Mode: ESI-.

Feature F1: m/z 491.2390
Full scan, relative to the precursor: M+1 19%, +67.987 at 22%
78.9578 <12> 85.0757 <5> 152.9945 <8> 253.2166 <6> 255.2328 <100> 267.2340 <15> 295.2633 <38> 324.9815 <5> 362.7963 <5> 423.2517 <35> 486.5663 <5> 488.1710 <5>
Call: Tentatively CCCCCCCCCCCCCCCC(=O)OCC(O)COP(=O)(O)OC or a related isomer (C20H41O7P, [M-H+HCOONa]-). Class: Glycerophospholipids. Another ion of the same compound would help confirm this. It comes off at 615 s. CE 40.
Peak formulas, by exact mass: 78.9578 O3P-; 253.2166 C16H29O2-; 255.2328 C16H31O2-; 267.2340 C17H31O2-; 295.2633 C19H35O2- loss of C2H6NaO7P; 423.2517 C20H40O7P- loss of CHNaO2

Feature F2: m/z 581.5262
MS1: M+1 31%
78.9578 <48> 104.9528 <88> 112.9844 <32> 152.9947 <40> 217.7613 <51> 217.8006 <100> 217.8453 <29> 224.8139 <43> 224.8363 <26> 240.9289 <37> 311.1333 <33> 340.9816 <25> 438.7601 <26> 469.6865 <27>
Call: Likely inorganic or metal-containing ion. It comes off at 615 s. CE 40.

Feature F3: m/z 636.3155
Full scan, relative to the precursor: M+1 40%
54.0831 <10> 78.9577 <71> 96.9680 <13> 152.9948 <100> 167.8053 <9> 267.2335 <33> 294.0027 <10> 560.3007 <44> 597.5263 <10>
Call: Tentatively the lipid PS 23:2;O2 (C29H52NO12P, [M-H]-). It comes off at 615 s. CE 40.
Peak formulas, by exact mass: 78.9577 O3P-; 96.9680 H2O4P-; 152.9948 C3H6O5P-; 267.2335 C17H31O2-

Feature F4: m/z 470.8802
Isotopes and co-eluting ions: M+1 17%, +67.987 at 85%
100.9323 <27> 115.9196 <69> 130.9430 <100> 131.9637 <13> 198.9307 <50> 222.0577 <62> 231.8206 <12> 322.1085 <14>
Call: Likely inorganic or metal-containing ion. It comes off at 615 s. CE 40.

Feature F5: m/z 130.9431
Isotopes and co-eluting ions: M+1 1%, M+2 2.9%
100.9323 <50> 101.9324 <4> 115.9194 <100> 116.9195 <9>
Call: Likely inorganic or metal-containing ion. It comes off at 616 s. CE 40.

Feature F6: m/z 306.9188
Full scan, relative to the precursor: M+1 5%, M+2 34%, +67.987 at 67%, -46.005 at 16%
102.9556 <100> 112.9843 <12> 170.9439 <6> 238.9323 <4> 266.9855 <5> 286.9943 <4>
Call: Likely inorganic or metal-containing ion. It comes off at 616 s. CE 40.

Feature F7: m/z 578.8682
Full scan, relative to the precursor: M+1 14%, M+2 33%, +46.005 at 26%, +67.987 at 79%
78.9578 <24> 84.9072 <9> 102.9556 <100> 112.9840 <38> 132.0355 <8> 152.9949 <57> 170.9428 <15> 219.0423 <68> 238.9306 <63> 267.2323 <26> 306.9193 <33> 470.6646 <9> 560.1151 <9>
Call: Likely inorganic or metal-containing ion. It comes off at 616 s. CE 40.

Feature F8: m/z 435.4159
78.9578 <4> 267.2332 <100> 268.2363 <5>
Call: Tentative formulas, best first: C29H55O2- 0.48. The spectrum may be mixed. It comes off at 616 s. CE 40.

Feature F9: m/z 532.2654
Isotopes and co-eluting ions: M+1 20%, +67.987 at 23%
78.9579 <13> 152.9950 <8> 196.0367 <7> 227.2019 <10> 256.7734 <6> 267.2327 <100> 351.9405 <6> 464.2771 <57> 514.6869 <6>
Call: Tentatively the lipid LPE 17:1 (C22H44NO7P, [M-H+HCOONa]-). Another ion of the same compound would help confirm this. It comes off at 616 s. CE 40.
Peak formulas, by exact mass: 78.9579 O3P-; 227.2019 C14H27O2-; 267.2327 C17H31O2-

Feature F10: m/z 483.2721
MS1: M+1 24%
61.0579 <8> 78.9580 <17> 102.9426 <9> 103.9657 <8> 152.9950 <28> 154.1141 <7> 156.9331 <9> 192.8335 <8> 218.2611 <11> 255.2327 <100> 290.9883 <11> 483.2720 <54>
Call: Probably LPG 16:0, C22H45O9P, as [M-H]-. It comes off at 616 s. CE 40.
Peak formulas, by exact mass: 78.9580 O3P-; 152.9950 C3H6O5P-; 255.2327 C16H31O2-; 483.2720 precursor

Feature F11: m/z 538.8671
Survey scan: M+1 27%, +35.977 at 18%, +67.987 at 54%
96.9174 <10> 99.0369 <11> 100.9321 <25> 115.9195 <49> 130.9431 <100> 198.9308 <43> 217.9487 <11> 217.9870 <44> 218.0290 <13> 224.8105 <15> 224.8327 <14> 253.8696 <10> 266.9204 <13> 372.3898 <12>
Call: Likely inorganic or metal-containing ion. It comes off at 617 s. CE 40.

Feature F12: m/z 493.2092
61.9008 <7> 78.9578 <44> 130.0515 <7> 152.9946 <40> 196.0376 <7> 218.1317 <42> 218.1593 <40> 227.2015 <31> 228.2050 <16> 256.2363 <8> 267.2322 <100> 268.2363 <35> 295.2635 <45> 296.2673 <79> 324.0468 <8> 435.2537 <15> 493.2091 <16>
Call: Tentative formulas, best first: C19H34N4O9P- 0.08. The spectrum may be mixed. It comes off at 617 s. CE 40.

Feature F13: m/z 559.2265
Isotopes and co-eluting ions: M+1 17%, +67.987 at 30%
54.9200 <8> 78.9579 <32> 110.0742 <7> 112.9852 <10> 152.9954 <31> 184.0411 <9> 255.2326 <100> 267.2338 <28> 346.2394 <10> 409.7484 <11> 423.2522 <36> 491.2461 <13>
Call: Tentative formulas, best first: C21H40N2O13P- 0.08. It comes off at 617 s. CE 40.

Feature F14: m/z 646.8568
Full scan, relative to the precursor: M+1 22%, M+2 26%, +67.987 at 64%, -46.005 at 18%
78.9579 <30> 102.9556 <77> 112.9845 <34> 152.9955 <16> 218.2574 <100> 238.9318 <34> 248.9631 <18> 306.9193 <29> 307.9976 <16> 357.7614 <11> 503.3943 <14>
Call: Likely inorganic or metal-containing ion. It comes off at 617 s. CE 40.

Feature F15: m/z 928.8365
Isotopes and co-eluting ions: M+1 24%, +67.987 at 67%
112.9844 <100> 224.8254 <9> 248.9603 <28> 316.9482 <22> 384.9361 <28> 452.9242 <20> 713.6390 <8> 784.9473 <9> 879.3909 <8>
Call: Probably not a sample metabolite as such: salt cluster ion, C14H10O24F6Na11-. It comes off at 617 s. CE 40.

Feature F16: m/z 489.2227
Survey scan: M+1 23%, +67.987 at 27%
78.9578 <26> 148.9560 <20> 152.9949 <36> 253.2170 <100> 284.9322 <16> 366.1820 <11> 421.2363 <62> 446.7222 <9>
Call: Likely formula C20H39O7P ([M-H+HCOONa]-, ion C21H39NaO9P-). Another ion of the same compound would help confirm this. It comes off at 617 s. CE 40.
Peak formulas, by exact mass: 78.9578 O3P-; 253.2170 C16H29O2-

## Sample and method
Source: Edwardsiella tarda
Mass spectrometer: Agilent 6470A
Strain: ATCC 15947
Medium: M9 minimal medium
Treatment: exogenous L-arginine
Material: Bacterial cells
Time: 5 h
Sample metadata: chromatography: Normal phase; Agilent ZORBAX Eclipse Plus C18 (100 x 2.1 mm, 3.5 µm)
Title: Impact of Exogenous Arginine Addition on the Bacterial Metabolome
